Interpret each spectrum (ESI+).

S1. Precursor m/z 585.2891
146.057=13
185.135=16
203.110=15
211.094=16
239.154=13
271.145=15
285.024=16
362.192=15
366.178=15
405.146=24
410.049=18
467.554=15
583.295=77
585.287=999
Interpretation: Tentative composition C24H50KO13+. This scan alone may not settle the call. Observed at 187 s.

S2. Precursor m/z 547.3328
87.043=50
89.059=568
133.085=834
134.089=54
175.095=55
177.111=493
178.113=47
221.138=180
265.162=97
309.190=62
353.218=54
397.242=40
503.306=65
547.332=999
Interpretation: [M+H]+ of C24H50O13, probably dodecaethylene glycol, OCCOCCOCCOCCOCCOCCOCCOCCOCCOCCOCCOCCO. Confidence 0.71. Observed at 188 s.
Ranked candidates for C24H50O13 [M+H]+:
- dodecaethylene glycol, OCCOCCOCCOCCOCCOCCOCCOCCOCCOCCOCCOCCO 71%
- not listed 29%

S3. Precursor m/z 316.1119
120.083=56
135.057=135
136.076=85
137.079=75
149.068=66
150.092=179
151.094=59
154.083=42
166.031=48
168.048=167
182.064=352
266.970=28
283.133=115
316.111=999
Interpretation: Tentative composition C16H18N3O2S+. This scan alone may not settle the call. Observed at 188 s.

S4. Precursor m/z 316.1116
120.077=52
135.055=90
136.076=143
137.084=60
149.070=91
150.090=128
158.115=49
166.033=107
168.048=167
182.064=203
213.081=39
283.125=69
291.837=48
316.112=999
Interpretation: Ion C16H18N3O2S+, likely [M+H]+ of C16H17N3O2S; structure open. This scan alone may not settle the call. Confidence 0.83. Observed at 189 s.
Ranked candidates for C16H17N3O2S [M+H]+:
- Omeprazole 4-desmethylthioether, COc1ccc2nc(SCc3[nH]cc(C)c(=O)c3C)[nH]c2c1 30%
- COc1ccc2nc(SCc3nccc(OC)c3C)[nH]c2c1 5%
- COc1ccc2nc(SCc3ncc(CO)cc3C)[nH]c2c1 (in silico) 3%
- not listed 62%

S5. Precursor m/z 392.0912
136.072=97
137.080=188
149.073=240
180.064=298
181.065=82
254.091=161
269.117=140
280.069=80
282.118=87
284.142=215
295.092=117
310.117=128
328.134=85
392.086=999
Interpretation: No confident formula. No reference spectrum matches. Observed at 189 s.

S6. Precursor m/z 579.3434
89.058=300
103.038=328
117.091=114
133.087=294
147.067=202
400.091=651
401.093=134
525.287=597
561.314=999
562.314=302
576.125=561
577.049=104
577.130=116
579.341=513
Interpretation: Neutral losses: NH3 to 562.314. Low-mass fragments fit 117.091 C6H13O2+. No confident formula. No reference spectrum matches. Observed at 190 s.

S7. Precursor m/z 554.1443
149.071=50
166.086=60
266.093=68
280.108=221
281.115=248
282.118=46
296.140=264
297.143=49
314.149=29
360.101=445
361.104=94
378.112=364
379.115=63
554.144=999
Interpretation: Neutral losses: C6H8O6 to 378.112. Ion C23H28N3O11S+, likely [M+H]+ of C23H27N3O11S; structure open. Class: Benzimidazoles. Confidence 0.77. Observed at 190 s.

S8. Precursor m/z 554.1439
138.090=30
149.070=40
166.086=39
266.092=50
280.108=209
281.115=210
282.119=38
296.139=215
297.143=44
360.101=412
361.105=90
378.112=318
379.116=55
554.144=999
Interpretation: Neutral losses: C6H8O6 to 378.112. Ion C23H28N3O11S+, likely [M+H]+ of C23H27N3O11S; structure open. Confidence 0.77. Observed at 191 s.

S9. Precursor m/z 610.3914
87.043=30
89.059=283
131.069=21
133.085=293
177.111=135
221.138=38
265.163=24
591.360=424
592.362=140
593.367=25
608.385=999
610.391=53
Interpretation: [M+NH4]+ of C26H54O14, probably HO-PEG13-OH, OCCOCCOCCOCCOCCOCCOCCOCCOCCOCCOCCOCCOCCO. The selected precursor is its M+2 isotope peak. Confidence 0.72. Observed at 191 s.

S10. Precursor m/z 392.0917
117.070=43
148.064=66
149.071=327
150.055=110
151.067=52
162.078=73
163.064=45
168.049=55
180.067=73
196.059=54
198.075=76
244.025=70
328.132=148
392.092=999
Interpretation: Tentative composition C17H18N3O6S+. Confidence 0.55. Observed at 197 s.
Ranked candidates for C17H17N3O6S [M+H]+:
- COc1ccc2nc(S(=O)Cc3ncc(C(=O)O)c(OC)c3CO)[nH]c2c1 (in silico) 6%
- COc1ccc2nc(S(=O)Cc3ncc(CO)c(OC)c3C(=O)O)[nH]c2c1 (in silico) 4%
- not listed 90%

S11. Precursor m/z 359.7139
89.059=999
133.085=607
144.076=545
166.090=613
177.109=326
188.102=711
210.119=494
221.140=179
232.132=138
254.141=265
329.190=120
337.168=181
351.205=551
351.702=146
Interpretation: Low-mass fragments fit 144.076 C5H10N3O2+, 133.085 C6H13O3+, 89.059 C4H9O2+. Possible markers: 133.085 (polyethylene glycol unit), 89.059 (polyethylene glycol unit). No confident formula. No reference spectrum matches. Observed at 198 s.

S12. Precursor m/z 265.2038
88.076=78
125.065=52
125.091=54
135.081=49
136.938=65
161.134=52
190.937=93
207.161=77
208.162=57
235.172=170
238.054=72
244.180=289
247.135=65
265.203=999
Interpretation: Low-mass fragments fit 88.076 C4H10NO+. No confident formula. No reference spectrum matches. Observed at 199 s.

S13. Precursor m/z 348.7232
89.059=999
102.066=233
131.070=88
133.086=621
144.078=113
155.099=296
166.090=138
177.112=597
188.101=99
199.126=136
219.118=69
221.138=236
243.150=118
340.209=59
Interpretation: Low-mass fragments fit 133.086 C6H13O3+, 131.070 C6H11O3+, 102.066 C3H8N3O+, 89.059 C4H9O2+. Possible markers: 133.086 (polyethylene glycol unit), 89.059 (polyethylene glycol unit). No confident formula. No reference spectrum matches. Observed at 199 s.

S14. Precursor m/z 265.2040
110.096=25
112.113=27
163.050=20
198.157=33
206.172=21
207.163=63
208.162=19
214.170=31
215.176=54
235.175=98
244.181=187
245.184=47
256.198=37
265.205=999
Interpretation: No confident formula. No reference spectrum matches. Observed at 200 s.

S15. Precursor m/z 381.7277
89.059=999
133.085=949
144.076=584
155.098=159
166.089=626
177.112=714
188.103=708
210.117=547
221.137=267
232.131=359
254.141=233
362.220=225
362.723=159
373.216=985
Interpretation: Low-mass fragments fit 144.076 C5H10N3O2+, 133.085 C6H13O3+. Possible markers: 133.085 (polyethylene glycol unit). No confident formula. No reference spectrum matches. Observed at 203 s.

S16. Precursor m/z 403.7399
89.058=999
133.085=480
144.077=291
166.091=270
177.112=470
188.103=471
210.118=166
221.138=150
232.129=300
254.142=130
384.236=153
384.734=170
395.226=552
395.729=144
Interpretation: Low-mass fragments fit 133.085 C6H13O3+. Possible markers: 133.085 (polyethylene glycol unit). No confident formula. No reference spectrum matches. Observed at 205 s.

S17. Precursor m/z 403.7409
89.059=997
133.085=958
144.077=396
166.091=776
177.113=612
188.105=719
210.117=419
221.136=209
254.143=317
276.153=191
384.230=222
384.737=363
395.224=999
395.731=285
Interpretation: Low-mass fragments fit 144.077 C5H10N3O2+, 133.085 C6H13O3+, 89.059 C4H9O2+. Possible markers: 133.085 (polyethylene glycol unit), 89.059 (polyethylene glycol unit). No confident formula. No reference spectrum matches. Observed at 205 s.

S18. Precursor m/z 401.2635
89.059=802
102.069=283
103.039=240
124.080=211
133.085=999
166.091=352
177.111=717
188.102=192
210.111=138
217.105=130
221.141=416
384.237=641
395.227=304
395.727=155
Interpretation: Neutral losses: NH3 to 384.237. Low-mass fragments fit 133.085 C6H13O3+. Possible markers: 133.085 (polyethylene glycol unit). No confident formula. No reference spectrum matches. Observed at 206 s.

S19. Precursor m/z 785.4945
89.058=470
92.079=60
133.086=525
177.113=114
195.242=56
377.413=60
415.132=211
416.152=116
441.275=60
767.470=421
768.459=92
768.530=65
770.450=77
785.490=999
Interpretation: Low-mass fragments fit 133.086 C6H13O3+. Possible markers: 133.086 (polyethylene glycol unit). No confident formula. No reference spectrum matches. Observed at 206 s.

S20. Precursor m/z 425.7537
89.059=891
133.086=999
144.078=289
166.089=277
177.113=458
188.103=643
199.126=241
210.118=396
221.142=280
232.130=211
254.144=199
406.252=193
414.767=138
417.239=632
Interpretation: Low-mass fragments fit 133.086 C6H13O3+, 89.059 C4H9O2+. Possible markers: 133.086 (polyethylene glycol unit), 89.059 (polyethylene glycol unit). No confident formula. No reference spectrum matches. Observed at 208 s.

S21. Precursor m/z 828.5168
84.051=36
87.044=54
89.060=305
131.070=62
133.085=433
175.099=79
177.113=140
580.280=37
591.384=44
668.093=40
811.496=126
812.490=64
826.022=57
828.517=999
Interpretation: Tentative composition C36H78NO19+. Confidence 0.74. Observed at 208 s.

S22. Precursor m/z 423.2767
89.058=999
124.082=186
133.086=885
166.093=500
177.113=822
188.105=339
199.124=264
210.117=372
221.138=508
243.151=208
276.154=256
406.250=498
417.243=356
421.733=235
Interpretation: Neutral losses: NH3 to 406.250. Low-mass fragments fit 133.086 C6H13O3+. Possible markers: 133.086 (polyethylene glycol unit). No confident formula. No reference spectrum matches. Observed at 208 s.

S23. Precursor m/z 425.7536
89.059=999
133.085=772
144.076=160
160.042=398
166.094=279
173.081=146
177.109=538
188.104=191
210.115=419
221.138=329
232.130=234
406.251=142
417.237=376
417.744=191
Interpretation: Low-mass fragments fit 144.076 C5H10N3O2+. No confident formula. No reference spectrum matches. Observed at 209 s.

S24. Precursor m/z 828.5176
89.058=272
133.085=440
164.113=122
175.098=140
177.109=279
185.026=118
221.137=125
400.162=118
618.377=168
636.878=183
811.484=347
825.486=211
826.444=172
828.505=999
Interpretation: Tentative composition C36H78NO19+. This scan alone may not settle the call. Observed at 209 s.

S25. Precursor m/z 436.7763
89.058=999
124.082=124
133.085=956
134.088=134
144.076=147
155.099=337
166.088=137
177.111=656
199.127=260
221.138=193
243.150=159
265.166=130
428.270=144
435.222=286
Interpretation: Low-mass fragments fit 144.076 C5H10N3O2+, 133.085 C6H13O3+. Possible markers: 133.085 (polyethylene glycol unit). No confident formula. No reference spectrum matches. Observed at 210 s.

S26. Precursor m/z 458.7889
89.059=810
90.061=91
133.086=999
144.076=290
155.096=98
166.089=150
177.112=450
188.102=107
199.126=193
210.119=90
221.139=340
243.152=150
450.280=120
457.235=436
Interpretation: Low-mass fragments fit 144.076 C5H10N3O2+, 133.086 C6H13O3+. Possible markers: 133.086 (polyethylene glycol unit). No confident formula. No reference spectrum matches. Observed at 213 s.

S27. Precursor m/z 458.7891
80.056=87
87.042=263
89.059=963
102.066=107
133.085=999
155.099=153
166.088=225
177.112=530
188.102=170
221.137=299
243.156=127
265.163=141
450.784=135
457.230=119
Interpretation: Low-mass fragments fit 133.085 C6H13O3+, 102.066 C3H8N3O+. Possible markers: 133.085 (polyethylene glycol unit). No confident formula. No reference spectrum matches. Observed at 214 s.

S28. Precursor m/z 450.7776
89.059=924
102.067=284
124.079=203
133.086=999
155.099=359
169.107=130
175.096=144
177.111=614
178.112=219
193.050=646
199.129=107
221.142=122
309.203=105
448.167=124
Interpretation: Low-mass fragments fit 89.059 C4H9O2+. Possible markers: 89.059 (polyethylene glycol unit). No confident formula. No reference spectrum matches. Observed at 214 s.

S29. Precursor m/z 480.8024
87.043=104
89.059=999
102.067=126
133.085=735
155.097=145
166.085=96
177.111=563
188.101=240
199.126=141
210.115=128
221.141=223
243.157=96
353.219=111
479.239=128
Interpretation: Low-mass fragments fit 133.085 C6H13O3+. Possible markers: 133.085 (polyethylene glycol unit). No confident formula. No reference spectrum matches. Observed at 216 s.

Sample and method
Organism: Homo sapiens
Acquired on: maXis
Preparation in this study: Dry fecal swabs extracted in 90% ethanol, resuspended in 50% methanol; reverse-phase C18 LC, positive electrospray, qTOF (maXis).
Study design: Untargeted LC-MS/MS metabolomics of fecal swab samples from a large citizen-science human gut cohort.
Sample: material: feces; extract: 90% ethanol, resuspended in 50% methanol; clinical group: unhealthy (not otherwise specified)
Project: AmericanGut3K dataset
